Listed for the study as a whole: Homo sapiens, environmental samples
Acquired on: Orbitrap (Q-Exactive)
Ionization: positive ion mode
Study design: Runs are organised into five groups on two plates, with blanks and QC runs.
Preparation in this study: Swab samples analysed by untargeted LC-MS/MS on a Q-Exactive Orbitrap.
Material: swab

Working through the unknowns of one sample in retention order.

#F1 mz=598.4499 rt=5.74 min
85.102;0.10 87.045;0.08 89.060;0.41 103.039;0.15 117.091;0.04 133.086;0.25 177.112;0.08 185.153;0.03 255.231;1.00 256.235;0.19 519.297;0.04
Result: [M+NH4]+ of C30H60O10; a weak lead is CCCCCCCCCCCCCC(=O)OCCOCCOCCOCCOCCOCCOCCOCCO or something close to it.
Chance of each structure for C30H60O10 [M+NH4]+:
- CCCCCCCCCCCCCC(=O)OCCOCCOCCOCCOCCOCCOCCOCCO: 0.53
- none of these: 0.47
Peak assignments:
- 85.102: C6H13+
- 87.045: C4H7O2+
- 89.060: C4H9O2+
- 103.039: C4H7O3+
- 117.091: C6H13O2+
- 255.231: C16H31O2+

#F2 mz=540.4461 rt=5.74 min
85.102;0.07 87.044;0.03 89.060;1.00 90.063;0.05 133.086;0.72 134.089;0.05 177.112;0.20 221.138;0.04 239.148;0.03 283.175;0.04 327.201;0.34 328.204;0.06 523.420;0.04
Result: [M+NH4]+ of C28H58O8; a weak lead is CCCCCCCCCCCCCCOCCOCCOCCOCCOCCOCCOCCO or something close to it. Likely class: Organooxygen compounds.
Chance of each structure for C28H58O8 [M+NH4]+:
- CCCCCCCCCCCCCCOCCOCCOCCOCCOCCOCCOCCO: 0.60
- none of these: 0.40
Peak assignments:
- 85.102: C6H13+
- 327.201: C14H31O8+
- 523.420: C28H59O8+

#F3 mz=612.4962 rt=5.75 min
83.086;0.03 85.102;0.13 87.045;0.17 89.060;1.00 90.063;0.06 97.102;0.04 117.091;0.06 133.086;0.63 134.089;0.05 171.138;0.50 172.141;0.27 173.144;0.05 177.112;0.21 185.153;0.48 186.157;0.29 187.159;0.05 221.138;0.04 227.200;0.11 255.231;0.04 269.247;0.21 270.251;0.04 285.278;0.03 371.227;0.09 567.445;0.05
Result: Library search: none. No formula scored well. Fragments with one fitting formula: 117.091 C6H13O2+, 89.060 C4H9O2+, 87.045 C4H7O2+, 85.102 C6H13+. Commonly read as 89.060 (polyethylene glycol unit), though other structures fit.

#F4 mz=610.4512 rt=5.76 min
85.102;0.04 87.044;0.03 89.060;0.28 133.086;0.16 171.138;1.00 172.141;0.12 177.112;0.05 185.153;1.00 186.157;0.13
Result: [M+NH4]+ of C31H60O10; best candidate, uncertain: CCCCCCCCC(=O)OCCOCCOCCOCCOCCOCCOCCOC(=O)CCCCCCC. Likely class: Glycerolipids.
Chance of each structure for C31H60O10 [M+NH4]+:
- CCCCCCCCC(=O)OCCOCCOCCOCCOCCOCCOCCOC(=O)CCCCCCC: 0.67
- CCCCCCCCC(=O)OCCOCCOCCOCCOCCOCCOCCOC(=O)C(CC)CCCC: 0.04
- none of these: 0.29
Peak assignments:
- 85.102: C6H13+
- 89.060: C4H9O2+
- 171.138: C10H19O2+
- 185.153: C11H21O2+

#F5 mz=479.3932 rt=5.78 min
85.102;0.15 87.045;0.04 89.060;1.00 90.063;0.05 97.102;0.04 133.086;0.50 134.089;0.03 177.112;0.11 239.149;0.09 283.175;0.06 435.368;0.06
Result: [M+H]+ of C26H54O7; a weak lead is 3,6,9,12,15,18-Hexaoxadotriacontan-1-ol, CCCCCCCCCCCCCCOCCOCCOCCOCCOCCOCCO or something close to it. Likely class: Organooxygen compounds.
Chance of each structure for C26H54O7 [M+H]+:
- 3,6,9,12,15,18-Hexaoxadotriacontan-1-ol, CCCCCCCCCCCCCCOCCOCCOCCOCCOCCOCCO: 0.57
- none of these: 0.43
Peak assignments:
- 85.102: C6H13+
- 87.045: C4H7O2+
- 239.149: C10H23O6+
- 283.175: C12H27O7+
- 435.368: C24H51O6+

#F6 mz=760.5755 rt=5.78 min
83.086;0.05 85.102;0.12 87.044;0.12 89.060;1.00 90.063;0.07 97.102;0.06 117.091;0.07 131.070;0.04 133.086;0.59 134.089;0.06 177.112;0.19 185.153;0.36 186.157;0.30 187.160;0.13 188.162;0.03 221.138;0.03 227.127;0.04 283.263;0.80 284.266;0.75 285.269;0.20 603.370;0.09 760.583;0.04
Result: [M+NH4]+ of C38H78O13; a weak lead is CCCCCCCCCCCCCCOCCOCCOCCOCCOCCOCCOCCOCCOCCOCCOCCOCCO or something close to it. Likely class: Organooxygen compounds.
Chance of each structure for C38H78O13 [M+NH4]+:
- CCCCCCCCCCCCCCOCCOCCOCCOCCOCCOCCOCCOCCOCCOCCOCCOCCO: 0.32
- none of these: 0.68
Peak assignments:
- 83.086: C6H11+
- 85.102: C6H13+
- 87.044: C4H7O2+
- 89.060: C4H9O2+
- 97.102: C7H13+
- 117.091: C6H13O2+
- 131.070: C6H11O3+
- 185.153: C11H21O2+
- 283.263: C18H35O2+
- 760.583: precursor

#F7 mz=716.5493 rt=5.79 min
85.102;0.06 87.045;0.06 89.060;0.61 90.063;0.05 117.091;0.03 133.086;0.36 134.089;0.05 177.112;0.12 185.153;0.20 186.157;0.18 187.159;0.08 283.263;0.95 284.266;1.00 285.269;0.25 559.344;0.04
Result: Ion formula probably C36H78NO12+. This scan alone may not settle the call.
Peak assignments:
- 85.102: C6H13+
- 87.045: C4H7O2+
- 89.060: C4H9O2+
- 185.153: C11H21O2+
- 283.263: C18H35O2+

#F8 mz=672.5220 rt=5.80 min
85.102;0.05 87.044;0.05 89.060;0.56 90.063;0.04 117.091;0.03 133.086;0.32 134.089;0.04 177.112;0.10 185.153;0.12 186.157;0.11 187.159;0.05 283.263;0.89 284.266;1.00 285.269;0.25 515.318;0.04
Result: Ion formula probably C34H74NO11+.
Peak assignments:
- 85.102: C6H13+
- 87.044: C4H7O2+
- 89.060: C4H9O2+
- 185.153: C11H21O2+
- 283.263: C18H35O2+
